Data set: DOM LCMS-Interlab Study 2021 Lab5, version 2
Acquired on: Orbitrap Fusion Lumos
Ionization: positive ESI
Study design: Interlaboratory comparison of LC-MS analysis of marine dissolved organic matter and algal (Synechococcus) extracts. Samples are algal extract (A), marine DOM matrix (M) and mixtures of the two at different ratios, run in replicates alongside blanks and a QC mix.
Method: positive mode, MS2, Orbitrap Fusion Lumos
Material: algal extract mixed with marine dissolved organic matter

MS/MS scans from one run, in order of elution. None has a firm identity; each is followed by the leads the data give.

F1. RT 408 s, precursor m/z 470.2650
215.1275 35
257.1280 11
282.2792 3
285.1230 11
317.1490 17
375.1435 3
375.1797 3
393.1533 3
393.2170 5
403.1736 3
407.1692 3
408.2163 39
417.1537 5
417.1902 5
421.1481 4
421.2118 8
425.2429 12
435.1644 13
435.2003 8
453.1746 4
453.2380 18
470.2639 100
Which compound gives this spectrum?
Best ion formula, uncertain: C26H36N3O5+.
Fragment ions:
- 215.1275 = C11H19O4+
- 257.1280 = C15H17N2O2+
- 285.1230 = C16H17N2O3+
- 317.1490 = C17H21N2O4+
- 393.2170 = C24H29N2O3+ (loss of C2H7NO2)
- 408.2163 = C25H30NO4+ (loss of CH6N2O)
- 421.2118 = C25H29N2O4+ (loss of CH7NO)
- 425.2429 = C25H33N2O4+ (loss of CH3NO)
- 453.2380 = C26H33N2O5+ (loss of NH3)
- 470.2639 = precursor

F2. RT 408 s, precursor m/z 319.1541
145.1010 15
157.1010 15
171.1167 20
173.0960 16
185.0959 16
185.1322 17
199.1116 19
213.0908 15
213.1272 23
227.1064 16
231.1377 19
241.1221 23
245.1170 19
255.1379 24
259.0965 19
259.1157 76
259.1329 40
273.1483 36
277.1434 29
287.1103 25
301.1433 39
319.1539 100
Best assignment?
Composition C18H23O5+; not identified further.
Fragment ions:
- 145.1010 = C11H13+
- 157.1010 = C12H13+
- 171.1167 = C13H15+
- 173.0960 = C12H13O+
- 185.0959 = C13H13O+
- 185.1322 = C14H17+
- 199.1116 = C14H15O+
- 213.0908 = C14H13O2+
- 213.1272 = C15H17O+
- 227.1064 = C15H15O2+ (loss of C3H8O3)
- 231.1377 = C15H19O2+ (loss of C3H4O3)
- 241.1221 = C16H17O2+ (loss of C2H6O3)
- 245.1170 = C15H17O3+ (loss of C3H6O2)
- 255.1379 = C17H19O2+ (loss of CH2O2 + H2O)
- 259.0965 = C15H15O4+ (loss of C3H8O)
- 259.1329 = C16H19O3+ (loss of C2H4O2)
- 273.1483 = C17H21O3+ (loss of CH2O2)
- 277.1434 = C16H21O4+ (loss of C2H2O)
- 301.1433 = C18H21O4+ (loss of H2O)
- 319.1539 = precursor

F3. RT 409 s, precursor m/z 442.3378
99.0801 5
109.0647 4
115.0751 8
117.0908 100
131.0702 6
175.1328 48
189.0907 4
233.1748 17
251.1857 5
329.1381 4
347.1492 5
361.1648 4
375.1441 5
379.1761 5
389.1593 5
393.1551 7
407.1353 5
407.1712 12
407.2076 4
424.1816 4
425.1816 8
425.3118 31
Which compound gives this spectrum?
Likely PPG (7), CC(O)COC(C)COC(C)COC(C)COC(C)COC(C)COC(C)CO (C21H44O8, [M+NH4]+). Class: Organooxygen compounds.
Structure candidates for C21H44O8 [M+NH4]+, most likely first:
- PPG (7), CC(O)COC(C)COC(C)COC(C)COC(C)COC(C)COC(C)CO: 0.72
- CC(O)COCC(C)OCC(C)OCC(C)OCC(C)OCC(C)OCC(C)O: 0.04
- other: 0.24
Fragment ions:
- 99.0801 = C6H11O+
- 109.0647 = C7H9O+
- 115.0751 = C6H11O2+
- 117.0908 = C6H13O2+
- 131.0702 = C6H11O3+
- 175.1328 = C9H19O3+
- 189.0907 = C12H13O2+
- 233.1748 = C12H25O4+
- 251.1857 = C12H27O5+

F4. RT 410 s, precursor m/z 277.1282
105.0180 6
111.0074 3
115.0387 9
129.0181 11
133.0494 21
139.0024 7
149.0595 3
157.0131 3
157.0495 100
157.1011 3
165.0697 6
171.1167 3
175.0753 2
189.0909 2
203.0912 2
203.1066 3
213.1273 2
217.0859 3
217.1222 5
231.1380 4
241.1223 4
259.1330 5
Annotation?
Tentatively Triethyl citrate, CCOC(=O)CC(O)(CC(=O)OCC)C(=O)OCC (C12H20O7, [M+H]+).
Structure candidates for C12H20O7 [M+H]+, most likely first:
- Triethyl citrate, CCOC(=O)CC(O)(CC(=O)OCC)C(=O)OCC: 0.62
- other: 0.38
Fragment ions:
- 105.0180 = C3H5O4+
- 115.0387 = C5H7O3+
- 129.0181 = C5H5O4+
- 133.0494 = C5H9O4+
- 157.0495 = C7H9O4+

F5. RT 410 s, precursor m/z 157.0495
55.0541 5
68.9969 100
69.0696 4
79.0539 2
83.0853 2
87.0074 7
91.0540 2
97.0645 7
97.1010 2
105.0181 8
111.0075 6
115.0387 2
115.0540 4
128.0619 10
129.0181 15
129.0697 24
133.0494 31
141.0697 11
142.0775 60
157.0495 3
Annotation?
Composition C7H9O4+; not identified further.

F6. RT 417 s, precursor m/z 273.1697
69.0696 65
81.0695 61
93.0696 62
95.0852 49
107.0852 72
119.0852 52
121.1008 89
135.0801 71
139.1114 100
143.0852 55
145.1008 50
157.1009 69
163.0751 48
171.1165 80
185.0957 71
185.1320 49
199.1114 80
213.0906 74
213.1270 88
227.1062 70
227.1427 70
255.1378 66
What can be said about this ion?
Likely formula C14H24O5 ([M+H]+, ion C14H25O5+). This scan alone may not settle the call.
Structure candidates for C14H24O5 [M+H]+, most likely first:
- 10-[(E)-4-hydroxybut-2-enoxy]-10-oxodecanoic acid, O=C(O)CCCCCCCCC(=O)OCC=CCO: 0.14
- other: 0.86
Fragment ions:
- 69.0696 = C5H9+
- 81.0695 = C6H9+
- 93.0696 = C7H9+
- 95.0852 = C7H11+
- 107.0852 = C8H11+
- 119.0852 = C9H11+
- 121.1008 = C9H13+
- 135.0801 = C9H11O+
- 139.1114 = C9H15O+
- 143.0852 = C11H11+
- 145.1008 = C11H13+
- 157.1009 = C12H13+
- 171.1165 = C13H15+
- 185.0957 = C13H13O+ (loss of CH12O4)

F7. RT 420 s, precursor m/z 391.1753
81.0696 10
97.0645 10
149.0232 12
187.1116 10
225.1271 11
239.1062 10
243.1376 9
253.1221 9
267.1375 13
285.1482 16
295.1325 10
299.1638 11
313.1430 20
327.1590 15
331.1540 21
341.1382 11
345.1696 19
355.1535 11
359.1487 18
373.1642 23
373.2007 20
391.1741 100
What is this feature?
[M+H]+ of C21H26O7; a weak lead is Salvinorin B, COC(=O)C1CC(O)C(=O)C2C1(C)CCC1C(=O)OC(c3ccoc3)CC12C or something close to it.
Structure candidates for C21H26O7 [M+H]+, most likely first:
- Salvinorin B, COC(=O)C1CC(O)C(=O)C2C1(C)CCC1C(=O)OC(c3ccoc3)CC12C: 0.39
- COC1C(=O)C=C(C)C2CC3OC(=O)CC4C(C)C(=O)C5(O)OCC34C5C21C: 0.05
- COC1=C(C)C2CC(=O)OC3CC4C(C)C(O)C(=O)C(=O)C4(C)C(C1=O)C32C (in silico): 0.04
- COC1=CCC2CC3OC(=O)CC4(O)C(C)=C(OC)C(=O)C(C2(C)C1=O)C34C (in silico): 0.04
- other: 0.48
Fragment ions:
- 81.0696 = C6H9+
- 97.0645 = C6H9O+
- 149.0232 = C8H5O3+
- 187.1116 = C13H15O+
- 225.1271 = C16H17O+
- 239.1062 = C16H15O2+
- 243.1376 = C16H19O2+
- 253.1221 = C17H17O2+
- 267.1375 = C18H19O2+
- 285.1482 = C18H21O3+
- 295.1325 = C19H19O3+ (loss of C2H8O4)
- 299.1638 = C19H23O3+ (loss of C2H4O4)
- 313.1430 = C19H21O4+ (loss of C2H6O3)
- 327.1590 = C20H23O4+ (loss of CH2O2 + H2O)
- 331.1540 = C19H23O5+ (loss of C2H4O2)
- 341.1382 = C20H21O5+ (loss of CH6O2)
- 345.1696 = C20H25O5+ (loss of CH2O2)
- 355.1535 = C21H23O5+ (loss of 2 H2O)
- 359.1487 = C20H23O6+ (loss of CH4O)
- 373.1642 = C21H25O6+ (loss of H2O)
- 391.1741 = precursor

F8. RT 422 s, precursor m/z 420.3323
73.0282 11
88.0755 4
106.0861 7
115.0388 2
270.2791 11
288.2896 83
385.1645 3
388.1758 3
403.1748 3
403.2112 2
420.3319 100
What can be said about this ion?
Best ion formula, uncertain: C22H46NO6+.
Fragment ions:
- 73.0282 = C3H5O2+
- 88.0755 = C4H10NO+
- 106.0861 = C4H12NO2+
- 270.2791 = C17H36NO+
- 288.2896 = C17H38NO2+
- 420.3319 = precursor

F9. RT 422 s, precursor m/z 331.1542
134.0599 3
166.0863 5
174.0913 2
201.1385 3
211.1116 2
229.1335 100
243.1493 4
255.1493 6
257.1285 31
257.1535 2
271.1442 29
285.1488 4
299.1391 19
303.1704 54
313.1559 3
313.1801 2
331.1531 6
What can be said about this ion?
Composition C19H23O5+; not identified further. This scan alone may not settle the call. Much of the strong signal is not assigned to this ion.

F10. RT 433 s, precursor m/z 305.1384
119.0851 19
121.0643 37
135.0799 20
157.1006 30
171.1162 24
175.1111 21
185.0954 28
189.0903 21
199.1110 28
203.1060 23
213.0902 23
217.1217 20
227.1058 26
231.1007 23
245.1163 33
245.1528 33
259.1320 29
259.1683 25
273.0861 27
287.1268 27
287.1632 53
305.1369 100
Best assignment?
Composition C17H21O5+; not identified further.
Fragment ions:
- 119.0851 = C9H11+
- 121.0643 = C8H9O+
- 135.0799 = C9H11O+
- 157.1006 = C12H13+
- 171.1162 = C13H15+
- 175.1111 = C12H15O+
- 185.0954 = C13H13O+
- 189.0903 = C12H13O2+
- 199.1110 = C14H15O+
- 203.1060 = C13H15O2+
- 213.0902 = C14H13O2+ (loss of C3H8O3)
- 217.1217 = C14H17O2+ (loss of C3H4O3)
- 227.1058 = C15H15O2+ (loss of C2H6O3)
- 231.1007 = C14H15O3+ (loss of C3H6O2)
- 245.1163 = C15H17O3+ (loss of C2H4O2)
- 259.1320 = C16H19O3+ (loss of CH2O2)
- 287.1268 = C17H19O4+ (loss of H2O)
- 305.1369 = precursor

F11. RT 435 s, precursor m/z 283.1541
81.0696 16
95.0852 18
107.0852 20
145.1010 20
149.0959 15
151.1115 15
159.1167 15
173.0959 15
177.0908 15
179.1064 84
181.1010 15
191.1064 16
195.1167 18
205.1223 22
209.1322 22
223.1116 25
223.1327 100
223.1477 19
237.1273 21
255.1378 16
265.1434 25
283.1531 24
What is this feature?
Likely formula C15H22O5 ([M+H]+, ion C15H23O5+).
Fragment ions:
- 81.0696 = C6H9+
- 95.0852 = C7H11+
- 107.0852 = C8H11+
- 145.1010 = C11H13+
- 149.0959 = C10H13O+
- 151.1115 = C10H15O+
- 159.1167 = C12H15+
- 173.0959 = C12H13O+
- 177.0908 = C11H13O2+
- 179.1064 = C11H15O2+
- 181.1010 = C14H13+
- 191.1064 = C12H15O2+ (loss of C3H8O3)
- 205.1223 = C13H17O2+ (loss of C2H6O3)
- 223.1327 = C13H19O3+ (loss of C2H4O2)
- 265.1434 = C15H21O4+ (loss of H2O)
- 283.1531 = precursor

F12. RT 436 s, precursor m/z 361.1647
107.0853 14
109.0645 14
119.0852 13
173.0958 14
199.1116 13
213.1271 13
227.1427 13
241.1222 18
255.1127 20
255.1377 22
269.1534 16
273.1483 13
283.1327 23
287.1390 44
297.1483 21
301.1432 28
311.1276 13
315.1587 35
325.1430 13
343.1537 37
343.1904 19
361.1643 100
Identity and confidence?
Likely formula C20H24O6 ([M+H]+, ion C20H25O6+).
Fragment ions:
- 107.0853 = C8H11+
- 109.0645 = C7H9O+
- 119.0852 = C9H11+
- 173.0958 = C12H13O+
- 199.1116 = C14H15O+
- 213.1271 = C15H17O+
- 227.1427 = C16H19O+
- 241.1222 = C16H17O2+
- 255.1377 = C17H19O2+
- 269.1534 = C18H21O2+ (loss of C2H4O4)
- 273.1483 = C17H21O3+ (loss of C3H4O3)
- 283.1327 = C18H19O3+ (loss of C2H6O3)
- 297.1483 = C19H21O3+ (loss of CH2O2 + H2O)
- 301.1432 = C18H21O4+ (loss of C2H4O2)
- 311.1276 = C19H19O4+ (loss of CH6O2)
- 315.1587 = C19H23O4+ (loss of CH2O2)
- 325.1430 = C20H21O4+ (loss of 2 H2O)
- 343.1537 = C20H23O5+ (loss of H2O)
- 361.1643 = precursor

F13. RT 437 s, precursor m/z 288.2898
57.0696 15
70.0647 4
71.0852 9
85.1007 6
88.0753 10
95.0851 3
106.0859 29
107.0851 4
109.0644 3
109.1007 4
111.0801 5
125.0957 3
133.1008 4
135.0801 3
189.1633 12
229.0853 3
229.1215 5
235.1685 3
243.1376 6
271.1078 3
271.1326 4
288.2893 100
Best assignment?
Best ion formula, uncertain: C17H38NO2+.
Structure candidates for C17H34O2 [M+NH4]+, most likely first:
- Methyl hexadecanoate, CCCCCCCCCCCCCCCC(=O)OC: 0.25
- FA 17:0, CCCCCCCCCCCCCCCCC(=O)O: 0.07
- other: 0.68
Fragment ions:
- 57.0696 = C4H9+
- 70.0647 = C4H8N+
- 71.0852 = C5H11+
- 85.1007 = C6H13+
- 88.0753 = C4H10NO+
- 95.0851 = C7H11+
- 106.0859 = C4H12NO2+
- 107.0851 = C8H11+
- 109.1007 = C8H13+
- 111.0801 = C7H11O+
- 125.0957 = C8H13O+
- 288.2893 = precursor

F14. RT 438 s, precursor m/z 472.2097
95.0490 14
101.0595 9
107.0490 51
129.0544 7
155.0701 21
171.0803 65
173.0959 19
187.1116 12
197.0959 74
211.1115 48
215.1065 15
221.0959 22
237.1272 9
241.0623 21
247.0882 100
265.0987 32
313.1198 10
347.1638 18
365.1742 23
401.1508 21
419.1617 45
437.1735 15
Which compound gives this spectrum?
Best ion formula, uncertain: C23H35ClNO7+.
Fragment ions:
- 95.0490 = C6H7O+
- 101.0595 = C5H9O2+
- 107.0490 = C7H7O+
- 129.0544 = C6H9O3+
- 155.0701 = C8H11O3+
- 171.0803 = C12H11O+
- 173.0959 = C12H13O+
- 187.1116 = C13H15O+
- 197.0959 = C14H13O+
- 211.1115 = C15H15O+
- 215.1065 = C14H15O2+
- 221.0959 = C16H13O+
- 237.1272 = C17H17O+
- 241.0623 = C12H14ClO3+
- 247.0882 = C15H16ClO+
- 265.0987 = C15H18ClO2+
- 313.1198 = C16H22ClO4+
- 347.1638 = C20H26ClNO2+•
- 365.1742 = C20H28ClNO3+•
- 401.1508 = C23H26ClO4+ (loss of H9NO3)
- 419.1617 = C23H28ClO5+ (loss of 2 H2O + NH3)

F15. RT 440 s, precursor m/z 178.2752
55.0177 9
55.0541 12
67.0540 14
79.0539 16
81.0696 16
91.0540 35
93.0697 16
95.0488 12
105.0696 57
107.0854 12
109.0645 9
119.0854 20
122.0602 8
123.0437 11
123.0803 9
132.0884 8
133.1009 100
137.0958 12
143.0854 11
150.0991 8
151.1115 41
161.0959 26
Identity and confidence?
Unknown.
